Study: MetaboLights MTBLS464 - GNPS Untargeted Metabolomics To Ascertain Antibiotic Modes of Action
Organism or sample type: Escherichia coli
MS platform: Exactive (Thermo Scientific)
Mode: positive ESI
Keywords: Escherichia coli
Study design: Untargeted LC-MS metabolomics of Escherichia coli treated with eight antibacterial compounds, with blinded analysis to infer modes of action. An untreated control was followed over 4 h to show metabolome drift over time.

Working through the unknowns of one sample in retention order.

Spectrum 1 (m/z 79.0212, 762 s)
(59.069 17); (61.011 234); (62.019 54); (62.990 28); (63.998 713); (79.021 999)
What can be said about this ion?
Likely Dimethyl sulfoxide, C[S+](C)[O-] or a close isomer (C2H6OS, [M+H]+). (p = 0.87).
Candidates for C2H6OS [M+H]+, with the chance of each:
  Dimethyl sulfoxide, C[S+](C)[O-]: 45%
  none of these: 55%
Assigned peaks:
  79.021: C2H7OS+ precursor
  61.011: C2H5S+ (H2O lost)

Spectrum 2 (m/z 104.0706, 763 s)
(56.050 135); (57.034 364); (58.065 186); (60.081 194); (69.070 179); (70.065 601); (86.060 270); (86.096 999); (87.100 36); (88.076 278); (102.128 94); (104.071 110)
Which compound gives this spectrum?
C4H10NO2+; most likely C4H9NO2 as [M+H]+. No structure assigned.

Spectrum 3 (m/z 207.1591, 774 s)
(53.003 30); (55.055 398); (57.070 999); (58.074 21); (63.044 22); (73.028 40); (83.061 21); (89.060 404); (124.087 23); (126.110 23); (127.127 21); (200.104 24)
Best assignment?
Tentatively Triethylene glycol monobutyl ether, CCCCOCCOCCOCCO (C10H22O4, [M+H]+). Class: Organooxygen compounds. (p = 0.58).
Candidates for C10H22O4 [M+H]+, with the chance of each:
  Triethylene glycol monobutyl ether, CCCCOCCOCCOCCO: 58%
  none of these: 42%
Assigned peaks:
  89.060: C4H9O2+
  57.070: C4H9+
  55.055: C4H7+

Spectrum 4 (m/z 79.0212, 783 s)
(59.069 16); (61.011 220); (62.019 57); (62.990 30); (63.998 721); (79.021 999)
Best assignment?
Likely Dimethyl sulfoxide, C[S+](C)[O-] or a close isomer (C2H6OS, [M+H]+). (p = 0.87).
Candidates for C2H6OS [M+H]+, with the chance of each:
  Dimethyl sulfoxide, C[S+](C)[O-]: 45%
  none of these: 55%
Assigned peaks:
  79.021: C2H7OS+ precursor
  62.990: CH3OS+ (CH4 lost)
  61.011: C2H5S+ (H2O lost)

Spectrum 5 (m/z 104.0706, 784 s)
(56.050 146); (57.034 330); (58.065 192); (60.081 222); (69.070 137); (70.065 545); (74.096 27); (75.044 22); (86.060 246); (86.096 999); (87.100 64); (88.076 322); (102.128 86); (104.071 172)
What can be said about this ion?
C4H10NO2+; most likely C4H9NO2 as [M+H]+. No structure assigned.

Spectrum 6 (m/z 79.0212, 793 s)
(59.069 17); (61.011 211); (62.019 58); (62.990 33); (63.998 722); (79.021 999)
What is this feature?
Likely Dimethyl sulfoxide, C[S+](C)[O-] or a close isomer (C2H6OS, [M+H]+). (p = 0.78).
Candidates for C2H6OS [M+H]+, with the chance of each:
  Dimethyl sulfoxide, C[S+](C)[O-]: 39%
  none of these: 61%
Assigned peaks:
  79.021: C2H7OS+ precursor
  62.990: CH3OS+ (CH4 lost)
  61.011: C2H5S+ (H2O lost)

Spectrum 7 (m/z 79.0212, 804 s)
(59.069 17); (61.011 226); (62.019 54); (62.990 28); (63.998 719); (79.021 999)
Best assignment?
C2H6OS, seen as [M+H]+; assigned to Dimethyl sulfoxide, C[S+](C)[O-]. (p = 0.91).
Candidates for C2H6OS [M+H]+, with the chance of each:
  Dimethyl sulfoxide, C[S+](C)[O-]: 91%
  none of these: 9%
Assigned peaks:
  79.021: C2H7OS+ precursor
  61.011: C2H5S+ (H2O lost)

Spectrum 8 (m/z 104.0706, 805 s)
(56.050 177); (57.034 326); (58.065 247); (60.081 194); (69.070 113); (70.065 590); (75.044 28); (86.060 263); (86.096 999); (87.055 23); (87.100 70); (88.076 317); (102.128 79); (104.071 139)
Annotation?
C4H10NO2+; most likely C4H9NO2 as [M+H]+. No structure assigned.

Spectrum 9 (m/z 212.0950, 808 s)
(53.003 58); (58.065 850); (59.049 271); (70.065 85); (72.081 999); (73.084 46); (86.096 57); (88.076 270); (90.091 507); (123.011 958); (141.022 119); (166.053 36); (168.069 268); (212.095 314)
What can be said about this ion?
The ion is C7H18NO4S+. Class: Organic sulfonic acids and derivatives. (p = 1.00).
Candidates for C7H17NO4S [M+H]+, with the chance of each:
  C[N+](C)(CCO)CCCS(=O)(=O)[O-]: 30%
  none of these: 70%
Assigned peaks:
  212.095: C7H18NO4S+ precursor
  168.069: C5H14NO3S+ (C2H4O lost)
  141.022: C3H9O4S+ (C4H9N lost)
  123.011: C3H7O3S+ (C4H11NO lost)
  90.091: C4H12NO+
  88.076: C4H10NO+
  86.096: C5H12N+
  72.081: C4H10N+
  70.065: C4H8N+
  59.049: C3H7O+
  58.065: C3H8N+
  53.003: C3HO+

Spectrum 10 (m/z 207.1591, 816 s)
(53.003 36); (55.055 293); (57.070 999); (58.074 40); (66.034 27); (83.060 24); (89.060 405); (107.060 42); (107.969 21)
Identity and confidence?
Tentatively Triethylene glycol monobutyl ether, CCCCOCCOCCOCCO (C10H22O4, [M+H]+). Class: Organooxygen compounds. (p = 0.58).
Candidates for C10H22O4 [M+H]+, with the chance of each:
  Triethylene glycol monobutyl ether, CCCCOCCOCCOCCO: 58%
  none of these: 42%
Assigned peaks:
  89.060: C4H9O2+
  57.070: C4H9+
  55.055: C4H7+

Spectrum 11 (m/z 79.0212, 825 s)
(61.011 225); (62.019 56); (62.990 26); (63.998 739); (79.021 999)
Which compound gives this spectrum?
Likely Dimethyl sulfoxide, C[S+](C)[O-] or a close isomer (C2H6OS, [M+H]+). (p = 0.78).
Candidates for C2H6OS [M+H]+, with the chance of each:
  Dimethyl sulfoxide, C[S+](C)[O-]: 39%
  none of these: 61%
Assigned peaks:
  79.021: C2H7OS+ precursor
  61.011: C2H5S+ (H2O lost)

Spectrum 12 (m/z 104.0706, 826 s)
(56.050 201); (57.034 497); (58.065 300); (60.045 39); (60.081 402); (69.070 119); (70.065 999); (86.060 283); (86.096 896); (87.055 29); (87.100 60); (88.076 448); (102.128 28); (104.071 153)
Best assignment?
C4H10NO2+; most likely C4H9NO2 as [M+H]+. No structure assigned.

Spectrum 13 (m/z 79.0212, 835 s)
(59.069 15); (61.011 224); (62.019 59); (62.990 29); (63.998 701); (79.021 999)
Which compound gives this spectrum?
Likely Dimethyl sulfoxide, C[S+](C)[O-] or a close isomer (C2H6OS, [M+H]+). (p = 0.87).
Candidates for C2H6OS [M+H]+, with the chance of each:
  Dimethyl sulfoxide, C[S+](C)[O-]: 45%
  none of these: 55%
Assigned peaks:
  79.021: C2H7OS+ precursor
  62.990: CH3OS+ (CH4 lost)
  61.011: C2H5S+ (H2O lost)

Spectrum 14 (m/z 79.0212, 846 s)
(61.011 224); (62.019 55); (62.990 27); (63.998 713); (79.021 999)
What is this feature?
Likely Dimethyl sulfoxide, C[S+](C)[O-] or a close isomer (C2H6OS, [M+H]+). (p = 0.78).
Candidates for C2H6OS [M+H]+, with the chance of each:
  Dimethyl sulfoxide, C[S+](C)[O-]: 39%
  none of these: 61%
Assigned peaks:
  79.021: C2H7OS+ precursor
  61.011: C2H5S+ (H2O lost)

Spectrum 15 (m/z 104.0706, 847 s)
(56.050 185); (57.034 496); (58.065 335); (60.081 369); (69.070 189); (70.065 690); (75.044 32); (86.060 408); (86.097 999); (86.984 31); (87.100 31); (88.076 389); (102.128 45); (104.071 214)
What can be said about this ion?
C4H10NO2+; most likely C4H9NO2 as [M+H]+. No structure assigned.

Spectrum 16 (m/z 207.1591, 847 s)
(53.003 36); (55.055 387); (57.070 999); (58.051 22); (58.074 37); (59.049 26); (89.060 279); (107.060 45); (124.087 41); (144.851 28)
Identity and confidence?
Tentatively Triethylene glycol monobutyl ether, CCCCOCCOCCOCCO (C10H22O4, [M+H]+). (p = 0.58).
Candidates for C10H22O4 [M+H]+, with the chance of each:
  Triethylene glycol monobutyl ether, CCCCOCCOCCOCCO: 58%
  none of these: 42%
Assigned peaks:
  89.060: C4H9O2+
  57.070: C4H9+
  55.055: C4H7+

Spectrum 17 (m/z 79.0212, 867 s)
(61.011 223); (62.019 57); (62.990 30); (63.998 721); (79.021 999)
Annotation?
Likely Dimethyl sulfoxide, C[S+](C)[O-] or a close isomer (C2H6OS, [M+H]+). (p = 0.87).
Candidates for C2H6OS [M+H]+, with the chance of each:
  Dimethyl sulfoxide, C[S+](C)[O-]: 45%
  none of these: 55%
Assigned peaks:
  79.021: C2H7OS+ precursor
  62.990: CH3OS+ (CH4 lost)
  61.011: C2H5S+ (H2O lost)

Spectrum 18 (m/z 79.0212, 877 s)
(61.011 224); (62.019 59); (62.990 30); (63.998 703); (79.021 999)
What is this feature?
Likely Dimethyl sulfoxide, C[S+](C)[O-] or a close isomer (C2H6OS, [M+H]+). (p = 0.78).
Candidates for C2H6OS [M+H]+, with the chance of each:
  Dimethyl sulfoxide, C[S+](C)[O-]: 39%
  none of these: 61%
Assigned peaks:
  79.021: C2H7OS+ precursor
  62.990: CH3OS+ (CH4 lost)
  61.011: C2H5S+ (H2O lost)

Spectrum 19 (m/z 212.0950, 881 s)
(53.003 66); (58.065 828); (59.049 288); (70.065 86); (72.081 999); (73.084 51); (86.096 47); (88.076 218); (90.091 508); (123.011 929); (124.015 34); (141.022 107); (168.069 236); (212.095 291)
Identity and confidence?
The ion is C7H18NO4S+. (p = 1.00).
Candidates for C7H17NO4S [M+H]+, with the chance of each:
  C[N+](C)(CCO)CCCS(=O)(=O)[O-]: 30%
  none of these: 70%
Assigned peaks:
  212.095: C7H18NO4S+ precursor
  168.069: C5H14NO3S+ (C2H4O lost)
  141.022: C3H9O4S+ (C4H9N lost)
  123.011: C3H7O3S+ (C4H11NO lost)
  90.091: C4H12NO+
  88.076: C4H10NO+
  86.096: C5H12N+
  72.081: C4H10N+
  70.065: C4H8N+
  59.049: C3H7O+
  58.065: C3H8N+
  53.003: C3HO+

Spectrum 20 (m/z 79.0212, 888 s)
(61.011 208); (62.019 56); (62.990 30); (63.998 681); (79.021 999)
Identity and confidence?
Likely Dimethyl sulfoxide, C[S+](C)[O-] or a close isomer (C2H6OS, [M+H]+). (p = 0.87).
Candidates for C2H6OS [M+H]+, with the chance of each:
  Dimethyl sulfoxide, C[S+](C)[O-]: 45%
  none of these: 55%
Assigned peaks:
  79.021: C2H7OS+ precursor
  62.990: CH3OS+ (CH4 lost)
  61.011: C2H5S+ (H2O lost)

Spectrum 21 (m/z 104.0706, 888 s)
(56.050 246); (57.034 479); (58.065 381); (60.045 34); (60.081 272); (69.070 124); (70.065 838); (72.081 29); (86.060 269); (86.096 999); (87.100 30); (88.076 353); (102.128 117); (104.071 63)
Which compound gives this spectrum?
C4H10NO2+; most likely C4H9NO2 as [M+H]+. No structure assigned.

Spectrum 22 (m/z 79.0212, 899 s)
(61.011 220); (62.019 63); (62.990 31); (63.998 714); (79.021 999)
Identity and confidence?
Likely Dimethyl sulfoxide, C[S+](C)[O-] or a close isomer (C2H6OS, [M+H]+). (p = 0.87).
Candidates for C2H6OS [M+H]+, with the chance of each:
  Dimethyl sulfoxide, C[S+](C)[O-]: 45%
  none of these: 55%
Assigned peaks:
  79.021: C2H7OS+ precursor
  62.990: CH3OS+ (CH4 lost)
  61.011: C2H5S+ (H2O lost)

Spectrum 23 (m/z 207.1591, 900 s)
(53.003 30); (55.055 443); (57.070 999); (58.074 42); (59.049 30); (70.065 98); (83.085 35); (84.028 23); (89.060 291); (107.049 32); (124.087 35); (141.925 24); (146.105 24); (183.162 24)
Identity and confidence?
Tentatively Triethylene glycol monobutyl ether, CCCCOCCOCCOCCO (C10H22O4, [M+H]+). (p = 0.57).
Candidates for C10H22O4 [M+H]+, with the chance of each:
  Triethylene glycol monobutyl ether, CCCCOCCOCCOCCO: 57%
  none of these: 43%
Assigned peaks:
  89.060: C4H9O2+
  57.070: C4H9+
  55.055: C4H7+

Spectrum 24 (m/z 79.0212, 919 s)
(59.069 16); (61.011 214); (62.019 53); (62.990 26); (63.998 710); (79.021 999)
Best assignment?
Likely Dimethyl sulfoxide, C[S+](C)[O-] or a close isomer (C2H6OS, [M+H]+). (p = 0.87).
Candidates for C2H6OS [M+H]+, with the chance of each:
  Dimethyl sulfoxide, C[S+](C)[O-]: 45%
  none of these: 55%
Assigned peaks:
  79.021: C2H7OS+ precursor
  61.011: C2H5S+ (H2O lost)

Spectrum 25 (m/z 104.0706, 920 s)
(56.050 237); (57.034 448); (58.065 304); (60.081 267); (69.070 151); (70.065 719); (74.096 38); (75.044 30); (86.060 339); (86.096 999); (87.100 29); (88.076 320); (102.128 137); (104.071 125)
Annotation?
C4H10NO2+; most likely C4H9NO2 as [M+H]+. No structure assigned.

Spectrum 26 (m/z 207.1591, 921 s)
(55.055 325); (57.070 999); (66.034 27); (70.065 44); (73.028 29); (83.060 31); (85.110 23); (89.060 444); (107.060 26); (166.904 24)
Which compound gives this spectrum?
Tentatively Triethylene glycol monobutyl ether, CCCCOCCOCCOCCO (C10H22O4, [M+H]+). (p = 0.57).
Candidates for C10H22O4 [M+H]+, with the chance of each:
  Triethylene glycol monobutyl ether, CCCCOCCOCCOCCO: 57%
  none of these: 43%
Assigned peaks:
  89.060: C4H9O2+
  57.070: C4H9+
  55.055: C4H7+

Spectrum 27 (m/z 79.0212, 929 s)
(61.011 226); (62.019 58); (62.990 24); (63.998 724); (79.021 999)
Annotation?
Likely Dimethyl sulfoxide, C[S+](C)[O-] or a close isomer (C2H6OS, [M+H]+). (p = 0.78).
Candidates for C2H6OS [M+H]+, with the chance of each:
  Dimethyl sulfoxide, C[S+](C)[O-]: 39%
  none of these: 61%
Assigned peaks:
  79.021: C2H7OS+ precursor
  61.011: C2H5S+ (H2O lost)

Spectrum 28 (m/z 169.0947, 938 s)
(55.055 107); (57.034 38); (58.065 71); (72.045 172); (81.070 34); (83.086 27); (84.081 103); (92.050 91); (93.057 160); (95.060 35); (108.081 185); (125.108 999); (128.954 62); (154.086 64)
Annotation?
The ion is C6H14N2NaO2+. Another ion of the same compound would help confirm this.

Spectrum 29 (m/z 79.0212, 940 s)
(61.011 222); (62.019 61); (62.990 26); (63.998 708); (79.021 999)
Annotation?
Likely Dimethyl sulfoxide, C[S+](C)[O-] or a close isomer (C2H6OS, [M+H]+). (p = 0.78).
Candidates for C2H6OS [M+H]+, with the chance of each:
  Dimethyl sulfoxide, C[S+](C)[O-]: 39%
  none of these: 61%
Assigned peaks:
  79.021: C2H7OS+ precursor
  61.011: C2H5S+ (H2O lost)
